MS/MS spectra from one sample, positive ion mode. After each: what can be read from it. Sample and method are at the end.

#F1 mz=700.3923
109.101: 2; 111.092: 2; 112.076: 53 <C6H10NO+>; 113.060: 1; 113.079: 1
129.102: 70 <C6H13N2O+>; 130.106: 1; 151.148: 10 <C11H19+>; 155.082: 91 <C7H11N2O2+>; 156.085: 4
161.132: 2; 169.133: 2; 169.159: 2; 179.143: 7 <C12H19O+>; 197.154: 6 <C12H21O2+>
199.144: 4; 219.077: 7 <C11H11N2O3+>; 289.228: 9 <C18H29N2O+>; 290.231: 1; 307.238: 100 <C18H31N2O2+>
308.241: 9; 325.249: 67 <C18H33N2O3+>; 326.252: 8; 343.259: 10 <C18H35N2O4+>; 358.140: 11 <C18H20N3O5+>
376.126: 1; 376.151: 25 <C18H22N3O6+>; 377.155: 3
Assignment: C36H54N5O9+; most likely C36H53N5O9 as [M+H]+. No structure assigned. Class: Carboxylic acids and derivatives. Retention time: 6.1 min.

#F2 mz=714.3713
100.076: 10 <C5H10NO+>; 107.086: 2; 109.101: 4; 112.076: 69 <C6H10NO+>; 113.079: 2
121.101: 3; 123.080: 3; 127.087: 2; 145.097: 27 <C6H13N2O2+>; 149.133: 23 <C11H17+>
150.136: 2; 155.082: 2; 159.117: 2; 167.143: 5 <C11H19O+>; 171.077: 44 <C7H11N2O3+>
172.080: 1; 177.128: 4 <C12H17O+>; 195.138: 22 <C12H19O2+>; 219.077: 12 <C11H11N2O3+>; 294.207: 6 <C17H28NO3+>
321.218: 12 <C18H29N2O3+>; 323.233: 2; 330.145: 2; 339.228: 100 <C18H31N2O4+>; 340.232: 10
358.140: 11 <C18H20N3O5+>; 376.151: 27 <C18H22N3O6+>; 377.154: 2
Assignment: Best ion formula, uncertain: C36H52N5O10+. A better scan would help confirm this. Retention time: 6.1 min.

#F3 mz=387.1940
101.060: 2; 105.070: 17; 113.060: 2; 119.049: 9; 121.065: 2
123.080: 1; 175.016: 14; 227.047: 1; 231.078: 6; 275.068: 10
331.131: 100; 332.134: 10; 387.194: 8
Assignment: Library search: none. Candidate ion formulas, none certain: C19H32O6P+ (score 0.13, explains 91%). Mass differences fit C4H8 to 331.131. Low-mass fragments fit 105.070 C8H9+. Retention time: 6.4 min.

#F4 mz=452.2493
101.060: 23 <C5H9O2+>; 107.086: 18 <C8H11+>; 109.065: 34 <C7H9O+>; 111.081: 56 <C7H11O+>; 113.060: 100 <C6H9O2+>
115.075: 36 <C6H11O2+>; 116.085: 10; 121.101: 13 <C9H13+>; 123.042: 28; 123.080: 59 <C8H11O+>
125.059: 10 <C7H9O2+>; 129.054: 11 <C6H9O3+>; 131.070: 31 <C6H11O3+>; 133.101: 11 <C10H13+>; 137.096: 25 <C9H13O+>
139.076: 15 <C8H11O2+>; 141.091: 51 <C8H13O2+>; 141.096: 9; 155.107: 15 <C9H15O2+>; 157.086: 15 <C8H13O3+>
298.969: 11; 385.349: 11; 409.171: 12; 410.180: 49; 411.180: 11
442.279: 12; 449.121: 11
Assignment: Best ion formula, uncertain: C20H38NO10+. Retention time: 6.4 min.

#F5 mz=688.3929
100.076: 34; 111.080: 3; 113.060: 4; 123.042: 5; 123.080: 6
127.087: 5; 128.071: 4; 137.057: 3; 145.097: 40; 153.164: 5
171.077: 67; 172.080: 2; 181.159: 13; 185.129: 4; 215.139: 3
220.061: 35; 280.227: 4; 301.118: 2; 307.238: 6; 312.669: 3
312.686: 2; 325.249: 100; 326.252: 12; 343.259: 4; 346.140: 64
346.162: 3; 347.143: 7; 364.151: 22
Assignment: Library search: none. No confident formula. Low-mass fragments fit 171.077 C7H11N2O3+, 153.164 C11H21+, 145.097 C6H13N2O2+, 127.087 C6H11N2O+, 100.076 C5H10NO+. Retention time: 6.8 min.

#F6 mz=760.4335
109.029: 23 <C6H5O2+>; 109.101: 8 <C8H13+>; 111.117: 3; 123.117: 6 <C9H15+>; 125.133: 3
127.039: 30 <C6H7O3+>; 137.133: 6 <C10H17+>; 139.148: 1; 145.050: 71 <C6H9O4+>; 146.053: 2
151.148: 2; 163.060: 6 <C6H11O5+>; 165.164: 1; 173.045: 3; 181.071: 1
186.076: 2; 221.227: 4 <C16H29+>; 239.237: 64 <C16H31O+>; 240.240: 5; 257.248: 9 <C16H33O2+>
298.275: 2; 365.269: 1; 383.280: 100 <C22H39O5+>; 384.283: 11; 401.290: 30 <C22H41O6+>
402.293: 3
Assignment: Best ion formula, uncertain: C34H66NO17+. Another ion of the same compound would help confirm this. Retention time: 7.0 min.

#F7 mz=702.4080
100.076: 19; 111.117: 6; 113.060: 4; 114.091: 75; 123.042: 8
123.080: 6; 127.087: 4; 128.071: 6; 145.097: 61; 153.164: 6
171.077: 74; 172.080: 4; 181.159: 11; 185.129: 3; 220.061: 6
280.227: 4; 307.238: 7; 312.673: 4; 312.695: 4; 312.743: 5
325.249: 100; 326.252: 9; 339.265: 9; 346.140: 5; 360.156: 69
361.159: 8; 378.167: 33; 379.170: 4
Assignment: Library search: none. No confident formula. Low-mass fragments fit 153.164 C11H21+, 145.097 C6H13N2O2+, 128.071 C6H10NO2+, 114.091 C6H12NO+, 111.117 C8H15+, 100.076 C5H10NO+. Retention time: 7.1 min.

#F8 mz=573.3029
109.029: 1; 109.101: 2; 155.010: 20 <C3H8O5P+>; 173.021: 1; 239.237: 3
261.037: 2; 313.274: 100 <C19H37O3+>; 314.277: 12; 317.063: 2; 335.074: 1
393.241: 2; 401.290: 1
Assignment: Probably LPI 16:0, C25H49O12P, as [M+H]+. Retention time: 7.3 min.

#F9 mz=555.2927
101.060: 5 <C5H9O2+>; 109.065: 4; 109.101: 6 <C8H13+>; 111.080: 4; 113.060: 2
123.042: 11; 123.080: 7 <C8H11O+>; 123.117: 4 <C9H15+>; 125.133: 3; 137.058: 5
137.096: 3; 137.133: 3; 155.011: 100 <C3H8O5P+>; 181.084: 5; 193.084: 3
209.078: 3; 237.110: 4; 239.237: 10 <C16H31O+>; 243.027: 3; 251.126: 3
311.147: 2; 312.688: 2; 313.274: 90 <C19H37O3+>; 314.277: 11; 317.063: 4 <C9H18O10P+>
393.240: 2; 401.290: 3; 425.215: 2
Assignment: Tentatively the lipid LPI 16:0 (C25H49O12P, [M+H-H2O]+). Another ion of the same compound would help confirm this. Retention time: 7.3 min.

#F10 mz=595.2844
101.060: 3; 109.101: 2; 111.081: 2; 113.060: 2; 121.101: 2
123.042: 4; 123.080: 6 <C8H11O+>; 123.117: 2; 139.075: 1; 176.992: 10 <C3H7NaO5P+>
203.053: 15 <C6H12NaO6+>; 265.009: 34 <C6H11NaO8P+>; 266.012: 2; 283.019: 81 <C6H13NaO9P+>; 284.022: 3
306.036: 2; 312.693: 2; 313.274: 47 <C19H37O3+>; 314.277: 5; 353.266: 7 <C19H38NaO4+>
357.056: 5 <C9H19NaO11P+>; 415.222: 100 <C19H37NaO6P+ loss of C6H12O6>; 416.226: 11; 433.234: 13 <C19H39NaO7P+ loss of C6H10O5>; 434.237: 2
577.274: 9 <C25H47NaO11P+ loss of H2O>; 578.280: 2; 595.286: 68 <C25H49NaO12P+ precursor>
Assignment: Probably LPI 16:0, C25H49O12P, as [M+Na]+. Retention time: 7.3 min.

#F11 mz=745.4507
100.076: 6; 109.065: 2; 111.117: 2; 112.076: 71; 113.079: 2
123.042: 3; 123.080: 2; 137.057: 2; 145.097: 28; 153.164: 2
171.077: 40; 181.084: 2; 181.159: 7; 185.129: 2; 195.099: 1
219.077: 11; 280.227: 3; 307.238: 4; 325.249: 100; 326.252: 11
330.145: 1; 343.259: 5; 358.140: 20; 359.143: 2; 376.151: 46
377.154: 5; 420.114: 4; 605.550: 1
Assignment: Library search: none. No confident formula. Low-mass fragments fit 145.097 C6H13N2O2+, 112.076 C6H10NO+, 100.076 C5H10NO+. Retention time: 7.5 min.

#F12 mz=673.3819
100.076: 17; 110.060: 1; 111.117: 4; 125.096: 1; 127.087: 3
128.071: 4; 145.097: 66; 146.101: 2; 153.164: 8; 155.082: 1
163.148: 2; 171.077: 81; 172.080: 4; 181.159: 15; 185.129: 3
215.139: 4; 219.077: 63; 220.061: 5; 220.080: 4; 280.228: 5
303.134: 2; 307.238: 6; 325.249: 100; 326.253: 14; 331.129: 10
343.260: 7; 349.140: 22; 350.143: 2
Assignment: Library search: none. No confident formula. Low-mass fragments fit 153.164 C11H21+, 145.097 C6H13N2O2+, 100.076 C5H10NO+. Retention time: 7.6 min.

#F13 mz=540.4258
102.091: 3; 123.042: 1; 123.117: 20 <C9H15+>; 124.120: 1; 241.143: 1
283.263: 12 <C18H35O2+>; 284.267: 1; 300.290: 3; 340.321: 100 <C21H42NO2+>; 341.325: 14
366.337: 4; 422.399: 1; 540.426: 34 <C31H58NO6+ precursor>
Assignment: C31H58NO6+; most likely C31H57NO6 as [M+H]+. No structure assigned. Retention time: 7.6 min.
Structure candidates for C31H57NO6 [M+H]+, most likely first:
- CCCCCCCCCCCCCCCC(=O)OCCN1C(C)(C)CC(OC(=O)CCC(=O)O)CC1(C)C (in silico) (23%)
- not listed (77%)

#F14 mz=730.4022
100.076: 64 <C5H10NO+>; 111.117: 9 <C8H15+>; 112.076: 6 <C6H10NO+>; 123.081: 3; 127.087: 5 <C6H11N2O+>
128.071: 6 <C6H10NO2+>; 129.102: 7 <C6H13N2O+>; 145.097: 54 <C6H13N2O2+>; 155.082: 10 <C7H11N2O2+>; 167.180: 4 <C12H23+>
171.077: 65 <C7H11N2O3+>; 195.175: 9 <C13H23O+>; 219.077: 5 <C11H11N2O3+>; 220.060: 4 <C11H10NO4+>; 309.254: 17 <C18H33N2O2+>
310.257: 5; 321.254: 4 <C19H33N2O2+>; 325.249: 5 <C18H33N2O3+>; 327.265: 3; 339.265: 100 <C19H35N2O3+>
340.268: 10; 346.140: 7 <C17H20N3O5+>; 357.275: 4 <C19H37N2O4+>; 364.151: 4 <C17H22N3O6+>; 374.135: 7 <C18H20N3O6+>
376.151: 4; 392.146: 33 <C18H22N3O7+>; 393.150: 3
Assignment: [M+H]+ of C37H55N5O10; a weak lead is Nocardimicin A, CCCCCCCCCC(OC(=O)C(CCCCN(O)C(C)=O)NC(=O)c1coc(-c2ccccc2O)n1)C(C)C(=O)NC1CCCCN(O)C1=O or something close to it. Class: Carboxylic acids and derivatives. Retention time: 7.6 min.
Structure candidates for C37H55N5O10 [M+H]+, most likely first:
- Nocardimicin A, CCCCCCCCCC(OC(=O)C(CCCCN(O)C(C)=O)NC(=O)c1coc(-c2ccccc2O)n1)C(C)C(=O)NC1CCCCN(O)C1=O (30%)
- not listed (70%)

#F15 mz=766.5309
113.060: 4; 117.091: 4 <C6H13O2+>; 121.065: 11 <C8H9O+>; 123.042: 4; 123.081: 8 <C8H11O+>
130.086: 4; 131.070: 15 <C6H11O3+>; 133.086: 100 <C6H13O3+>; 134.089: 3; 147.081: 11 <C10H11O+>
149.096: 8 <C10H13O+>; 163.112: 3; 165.091: 14 <C10H13O2+>; 175.097: 8 <C8H15O4+>; 177.112: 20 <C8H17O4+>
191.107: 5 <C12H15O2+>; 193.122: 5 <C12H17O2+>; 209.117: 6 <C12H17O3+>; 211.133: 4; 221.138: 3
235.132: 4 <C14H19O3+>; 247.206: 31 <C17H27O+>; 248.209: 3; 273.222: 5 <C19H29O+>; 289.253: 4 <C20H33O+>
291.232: 54 <C19H31O2+>; 292.235: 6; 335.258: 3
Assignment: [M+NH4]+ of C39H72O13; a weak lead is CCCCCCCCCc1ccc(OCCOCCOCCOCCOCCOCCOCCOCCOCCOCCOCCOCCO)cc1 or something close to it. Class: Phenol ethers. Retention time: 7.6 min.
Structure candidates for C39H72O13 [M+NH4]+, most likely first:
- CCCCCCCCCc1ccc(OCCOCCOCCOCCOCCOCCOCCOCCOCCOCCOCCOCCO)cc1 (36%)
- CCC(C)CCC(CC)c1ccc(OCCOCCOCCOCCOCCOCCOCCOCCOCCOCCOCCOCCO)cc1 (4%)
- CCCCCCC(C)(C)c1ccc(OCCOCCOCCOCCOCCOCCOCCOCCOCCOCCOCCOCCO)cc1 (3%)
- not listed (57%)

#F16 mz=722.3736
109.101: 4 <C8H13+>; 121.065: 6 <C8H9O+>; 123.080: 3 <C8H11O+>; 131.070: 7 <C6H11O3+>; 133.086: 45
147.080: 4 <C10H11O+>; 149.096: 3 <C10H13O+>; 165.091: 7 <C10H13O2+>; 175.097: 4 <C8H15O4+>; 177.112: 13
191.107: 3; 193.122: 3; 242.042: 9; 247.206: 15 <C17H27O+>; 273.221: 3
291.232: 29 <C19H31O2+>; 313.274: 2; 327.290: 4 <C20H39O3+>; 331.236: 38; 332.239: 3
335.258: 3; 398.133: 12; 414.128: 49; 415.131: 4; 567.499: 77
568.503: 6; 581.514: 11; 722.374: 100 <C36H53N5NaO9+ precursor>
Assignment: Best ion formula, uncertain: C36H53N5NaO9+. A better scan would help confirm this. Retention time: 7.6 min.

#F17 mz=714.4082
100.076: 15 <C5H10NO+>; 111.117: 12 <C8H15+>; 112.076: 100 <C6H10NO+>; 113.079: 3; 123.042: 2
127.087: 3; 128.071: 4; 129.102: 2; 145.097: 50 <C6H13N2O2+>; 155.082: 2
167.180: 4 <C12H23+>; 171.077: 69 <C7H11N2O3+>; 172.080: 2; 185.129: 2; 195.174: 10 <C13H23O+>
219.077: 14 <C11H11N2O3+>; 220.061: 3; 294.243: 3; 321.254: 5 <C19H33N2O2+>; 330.145: 3
339.265: 90 <C19H35N2O3+>; 340.268: 11; 348.156: 2; 357.275: 2; 358.140: 10 <C18H20N3O5+>
359.143: 1; 376.151: 37 <C18H22N3O6+>; 377.154: 4
Assignment: Best ion formula, uncertain: C37H56N5O9+. Retention time: 7.6 min.

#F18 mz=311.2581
107.086: 6 <C8H11+>; 109.101: 7 <C8H13+>; 111.081: 2 <C7H11O+>; 111.117: 2 <C8H15+>; 115.075: 1 <C6H11O2+ loss of C13H24O>
121.101: 12 <C9H13+ loss of C10H22O3>; 123.042: 4; 123.080: 5 <C8H11O+ loss of C11H24O2>; 123.117: 7 <C9H15+ loss of C10H20O3>; 125.096: 2 <C8H13O+ loss of C11H22O2>
133.101: 1 <C10H13+ loss of C9H22O3>; 135.117: 9 <C10H15+ loss of C9H20O3>; 137.096: 2 <C9H13O+ loss of C10H22O2>; 137.133: 4 <C10H17+ loss of C9H18O3>; 139.075: 1 <C8H11O2+ loss of C11H24O>
139.112: 2 <C9H15O+ loss of C10H20O2>; 149.133: 6 <C11H17+ loss of C8H18O3>; 151.148: 1 <C11H19+ loss of C8H16O3>; 163.148: 3 <C12H19+ loss of C7H16O3>; 175.112: 1
177.164: 1 <C13H21+ loss of C6H14O3>; 181.084: 5; 219.211: 2 <C16H27+ loss of C3H8O3>; 237.110: 2; 237.222: 3 <C16H29O+ loss of C3H6O2>
270.316: 20; 271.319: 2; 311.258: 100 <C19H35O3+ precursor>
Assignment: Best ion formula, uncertain: C19H35O3+. Retention time: 7.7 min.

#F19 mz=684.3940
109.065: 1; 111.092: 2; 111.117: 1; 112.076: 47 <C6H10NO+>; 123.042: 3
123.081: 3; 129.102: 53 <C6H13N2O+>; 130.106: 2; 137.057: 1; 137.096: 1
139.087: 1; 153.164: 3; 155.082: 89 <C7H11N2O2+>; 156.085: 3; 181.159: 7 <C12H21O+>
199.144: 3; 209.079: 2; 219.077: 8 <C11H11N2O3+>; 220.061: 1; 239.212: 1
291.243: 16 <C18H31N2O+>; 292.247: 3; 309.254: 100 <C18H33N2O2+>; 310.257: 8; 327.265: 7 <C18H35N2O3+>
358.140: 7 <C18H20N3O5+>; 376.151: 19 <C18H22N3O6+>; 377.155: 2
Assignment: C36H54N5O8+; most likely C36H53N5O8 as [M+H]+. No structure assigned. Class: Carboxylic acids and derivatives. Retention time: 7.7 min.

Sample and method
Organism: Streptomyces sp.
MS platform: Q Exactive
Study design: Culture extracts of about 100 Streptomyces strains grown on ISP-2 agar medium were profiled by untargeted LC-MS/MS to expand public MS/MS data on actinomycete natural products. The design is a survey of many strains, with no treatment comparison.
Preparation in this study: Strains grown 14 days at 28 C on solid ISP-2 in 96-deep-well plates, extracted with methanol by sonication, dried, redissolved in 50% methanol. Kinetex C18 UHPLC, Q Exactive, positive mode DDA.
Run details: medium: ISP-2 agar; time: 14 days; extract: methanol; material: culture extract; method: C18 reversed phase, positive mode DDA, Q Exactive
Data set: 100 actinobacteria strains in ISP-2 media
